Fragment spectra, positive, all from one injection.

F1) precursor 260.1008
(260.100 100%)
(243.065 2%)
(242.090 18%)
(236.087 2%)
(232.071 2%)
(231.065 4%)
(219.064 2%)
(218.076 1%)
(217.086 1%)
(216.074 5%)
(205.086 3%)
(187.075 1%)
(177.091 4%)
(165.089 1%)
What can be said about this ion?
Neutral losses: H2O to 242.090. Formula candidates: C11H15N3NaO3+ (score 0.13, explains 43%); C6H19N3O6P+ (score 0.11, explains 26%). Observed at 149 s.

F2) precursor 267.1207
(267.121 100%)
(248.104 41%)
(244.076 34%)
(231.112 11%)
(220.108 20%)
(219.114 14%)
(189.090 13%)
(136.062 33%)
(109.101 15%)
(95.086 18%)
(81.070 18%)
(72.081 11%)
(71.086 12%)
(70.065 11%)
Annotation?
Low-mass fragments fit 136.062 C5H6N5+, 109.101 C8H13+, 95.086 C7H11+, 81.070 C6H9+, 72.081 C4H10N+, 71.086 C5H11+, 70.065 C4H8N+. Commonly read as 136.062 (protonated adenine), 70.065 (proline immonium), though other structures fit. Observed at 150 s.

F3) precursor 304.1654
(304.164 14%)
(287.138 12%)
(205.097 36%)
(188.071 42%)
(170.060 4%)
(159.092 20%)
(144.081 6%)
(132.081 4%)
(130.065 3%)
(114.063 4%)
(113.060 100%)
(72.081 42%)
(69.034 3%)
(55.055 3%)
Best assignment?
[M+H]+ of C16H21N3O3; probably Val-trp, CC(C)C(N)C(=O)NC(Cc1c[nH]c2ccccc12)C(=O)O or a near isomer. Likely class: Carboxylic acids and derivatives. Confidence 0.79. Observed at 147 s.
Chance of each structure for C16H21N3O3 [M+H]+: Val-trp, CC(C)C(N)C(=O)NC(Cc1c[nH]c2ccccc12)C(=O)O, p=79%; 2-(2-aminopentanoylamino)-3-(1H-indol-3-yl)propanoic acid, CCCC(N)C(=O)NC(Cc1c[nH]c2ccccc12)C(=O)O, p=4%; something else, p=17%
Assigned peaks: m/z 72.081 C4H10N+; m/z 113.060 C6H9O2+; m/z 132.081 C9H10N+; m/z 144.081 C10H10N+; m/z 159.092 C10H11N2+; m/z 188.071 C11H10NO2+; m/z 205.097 C11H13N2O2+; m/z 304.164 precursor

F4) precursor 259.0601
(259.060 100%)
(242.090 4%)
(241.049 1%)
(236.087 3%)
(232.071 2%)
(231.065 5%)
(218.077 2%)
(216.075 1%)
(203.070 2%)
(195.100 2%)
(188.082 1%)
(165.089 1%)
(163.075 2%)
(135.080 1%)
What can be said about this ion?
The ion is C14H11O5+. A better scan would help confirm this. Observed at 148 s.

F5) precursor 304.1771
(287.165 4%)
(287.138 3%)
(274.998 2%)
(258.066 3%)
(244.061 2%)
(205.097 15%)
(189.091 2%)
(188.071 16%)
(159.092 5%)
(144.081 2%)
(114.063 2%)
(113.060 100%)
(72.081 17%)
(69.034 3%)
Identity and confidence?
Likely C=C(C)C(=O)OCCOCCOCCOC(=O)C(=C)C (C14H22O6, [M+NH4]+). Confidence 0.71. Observed at 142 s.
Chance of each structure for C14H22O6 [M+NH4]+: C=C(C)C(=O)OCCOCCOCCOC(=O)C(=C)C, p=71%; something else, p=29%
Assigned peaks: m/z 113.060 C6H9O2+; m/z 188.071 C11H10NO2+

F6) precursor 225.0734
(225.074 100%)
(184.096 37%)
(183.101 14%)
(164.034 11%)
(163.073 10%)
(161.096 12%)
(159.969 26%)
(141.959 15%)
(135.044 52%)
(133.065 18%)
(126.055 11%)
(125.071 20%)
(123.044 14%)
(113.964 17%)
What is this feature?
Tentative composition C9H14NaO5+. A better scan would help confirm this. Observed at 141 s.

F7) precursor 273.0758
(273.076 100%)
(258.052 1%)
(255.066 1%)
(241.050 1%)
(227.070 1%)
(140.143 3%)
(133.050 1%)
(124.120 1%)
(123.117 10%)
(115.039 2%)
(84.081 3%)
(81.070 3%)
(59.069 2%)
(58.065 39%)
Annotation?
Tentative composition C15H13O5+. Observed at 141 s.

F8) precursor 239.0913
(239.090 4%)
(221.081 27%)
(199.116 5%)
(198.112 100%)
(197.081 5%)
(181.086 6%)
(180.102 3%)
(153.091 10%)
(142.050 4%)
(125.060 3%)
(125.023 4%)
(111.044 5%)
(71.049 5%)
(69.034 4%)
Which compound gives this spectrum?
Likely formula C12H14O5 ([M+H]+, ion C12H15O5+). Some main peaks are unassigned, so the spectrum may be mixed. Observed at 143 s.

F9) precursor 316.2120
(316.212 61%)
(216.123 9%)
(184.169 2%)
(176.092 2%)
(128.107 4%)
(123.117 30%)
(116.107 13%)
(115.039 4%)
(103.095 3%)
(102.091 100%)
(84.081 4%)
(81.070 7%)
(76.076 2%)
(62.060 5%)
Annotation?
Tentatively COC(=O)CCC(=O)OCCN1C(C)(C)CC(O)CC1(C)C or a related isomer (C16H29NO5, [M+H]+). Likely class: Fatty Acyls. Confidence 0.52. Observed at 147 s.
Chance of each structure for C16H29NO5 [M+H]+: COC(=O)CCC(=O)OCCN1C(C)(C)CC(O)CC1(C)C, p=21%; C=C(CC(=O)OC)OOCCN1C(C)(C)CC(O)CC1(C)C, p=6%; COC(=O)CCC(=O)OCCN1C(C)(C)CCC(O)C1(C)C, p=5%; COC(=O)CCC(=O)OC1CC(C)(C)N(CCO)C(C)(C)C1 (in silico), p=3%; something else, p=65%
Assigned peaks: m/z 62.060 C2H8NO+; m/z 81.070 C6H9+; m/z 102.091 C5H12NO+; m/z 115.039 C5H7O3+; m/z 116.107 C6H14NO+; m/z 123.117 C9H15+; m/z 216.123 C10H18NO4+; m/z 316.212 precursor

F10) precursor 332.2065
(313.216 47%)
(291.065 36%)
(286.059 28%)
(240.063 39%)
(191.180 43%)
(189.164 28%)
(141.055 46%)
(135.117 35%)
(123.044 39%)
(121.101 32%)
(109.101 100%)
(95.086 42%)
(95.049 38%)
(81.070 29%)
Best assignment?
Likely formula C16H26O6 ([M+NH4]+, ion C16H30NO6+). Confidence 0.82. Observed at 146 s.
Assigned peaks: m/z 81.070 C6H9+; m/z 95.049 C6H7O+; m/z 95.086 C7H11+; m/z 109.101 C8H13+; m/z 123.044 C7H7O2+; m/z 135.117 C10H15+; m/z 141.055 C7H9O3+; m/z 189.164 C14H21+; m/z 191.180 C14H23+

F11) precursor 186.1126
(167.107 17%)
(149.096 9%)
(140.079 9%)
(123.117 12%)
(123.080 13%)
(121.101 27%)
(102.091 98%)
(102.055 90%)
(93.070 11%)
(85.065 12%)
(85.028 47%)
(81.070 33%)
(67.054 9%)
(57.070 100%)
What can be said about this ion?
Likely formula C9H15NO3 ([M+H]+, ion C9H16NO3+). Confidence 0.83. Observed at 150 s.
Chance of each structure for C9H15NO3 [M+H]+: CC(=O)CC(=O)NC(=O)CC(C)C (in silico), p=7%; 2-methyl-N-(3-oxobutanoyl)butanamide, CCC(C)C(=O)NC(=O)CC(C)=O, p=6%; N-(3-oxobutanoyl)pentanamide, CCCCC(=O)NC(=O)CC(C)=O, p=4%; something else, p=83%
Assigned peaks: m/z 57.070 C4H9+; m/z 67.054 C5H7+; m/z 81.070 C6H9+; m/z 85.028 C4H5O2+; m/z 85.065 C5H9O+; m/z 93.070 C7H9+; m/z 102.055 C4H8NO2+; m/z 102.091 C5H12NO+; m/z 123.080 C8H11O+

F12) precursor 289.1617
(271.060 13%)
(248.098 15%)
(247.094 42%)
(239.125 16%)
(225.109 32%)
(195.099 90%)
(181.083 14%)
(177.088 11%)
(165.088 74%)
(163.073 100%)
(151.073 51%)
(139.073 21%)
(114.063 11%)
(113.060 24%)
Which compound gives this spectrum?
Likely formula C10H20N6O4 ([M+H]+, ion C10H21N6O4+). Observed at 145 s.

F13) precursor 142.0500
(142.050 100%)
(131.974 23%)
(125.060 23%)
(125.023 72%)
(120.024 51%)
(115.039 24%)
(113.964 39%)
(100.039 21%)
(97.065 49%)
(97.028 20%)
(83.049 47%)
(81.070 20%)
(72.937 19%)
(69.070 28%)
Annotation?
The ion is C6H8NO3+. A better scan would help confirm this. Observed at 140 s.

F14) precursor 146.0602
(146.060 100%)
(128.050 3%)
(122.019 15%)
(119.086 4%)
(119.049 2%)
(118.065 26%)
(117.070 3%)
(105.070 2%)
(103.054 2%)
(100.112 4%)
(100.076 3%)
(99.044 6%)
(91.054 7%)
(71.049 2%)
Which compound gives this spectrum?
Tentative composition C9H8NO+. Confidence 0.88. Observed at 143 s.
Assigned peaks: m/z 91.054 C7H7+; m/z 103.054 C8H7+; m/z 118.065 C8H8N+; m/z 119.049 C8H7O+; m/z 128.050 C9H6N+; m/z 146.060 precursor

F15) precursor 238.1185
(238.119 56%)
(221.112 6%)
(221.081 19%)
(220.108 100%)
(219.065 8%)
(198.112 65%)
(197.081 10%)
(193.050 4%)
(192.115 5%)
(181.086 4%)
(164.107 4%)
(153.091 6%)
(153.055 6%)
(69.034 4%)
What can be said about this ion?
Tentative composition C11H16N3O3+. A better scan would help confirm this. Confidence 0.76. Observed at 148 s.
Assigned peaks: m/z 69.034 C4H5O+; m/z 153.055 C8H9O3+; m/z 153.091 C9H13O2+; m/z 198.112 C10H16NO3+; m/z 220.108 C11H14N3O2+; m/z 238.119 precursor

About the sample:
Organism or sample type: Alternaria
Instrument: Q Exactive
Study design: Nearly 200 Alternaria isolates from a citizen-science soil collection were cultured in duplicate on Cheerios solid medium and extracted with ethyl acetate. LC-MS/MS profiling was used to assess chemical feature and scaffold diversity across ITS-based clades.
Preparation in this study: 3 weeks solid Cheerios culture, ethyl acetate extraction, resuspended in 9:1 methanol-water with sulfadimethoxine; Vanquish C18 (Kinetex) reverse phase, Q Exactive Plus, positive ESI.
Extract: ethyl acetate
Material: fungal culture extract
Method: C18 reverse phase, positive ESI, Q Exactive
Time: 3 weeks
Project: Chemical and Genetic Fungal Diversity
